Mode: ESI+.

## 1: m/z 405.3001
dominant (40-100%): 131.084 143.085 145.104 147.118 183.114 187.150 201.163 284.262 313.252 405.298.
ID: Ion formula probably C25H41O4+. RT 382 s.

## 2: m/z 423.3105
dominant (40-100%): 179.144 [C12H19O+] 331.261 [C22H35O2+ (loss of C3H8O3)] 423.313 [C25H43O5+ precursor]. intermediate (10-40%): 123.081 [C8H11O+] 133.102 [C10H13+] 145.102 [C11H13+] 167.143 [C11H19O+] 180.151 275.199 [C18H27O2+] 332.265.
ID: Ion formula probably C25H43O5+. Estimated probability 0.63. RT 379 s.

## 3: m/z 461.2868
dominant (40-100%): 293.136. intermediate (10-40%): 251.092 [C13H15O5+] 292.300. minor (0-10%): 169.047 [C6H10NaO4+] 191.111 199.147 252.097 281.142 294.136 310.312.
ID: Ion formula probably C25H42NaO6+. Estimated probability 0.77. RT 383 s.

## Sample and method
Organism or sample type: Oculina patagonica
Acquired on: maXis
Setting: 20 °C
Treatment: coral with the two vibrios in the same membrane
Material: coral tissue
Method: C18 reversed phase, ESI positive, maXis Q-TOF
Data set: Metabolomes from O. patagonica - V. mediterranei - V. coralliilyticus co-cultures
Keywords: Coral, vibrio, Coral bleaching
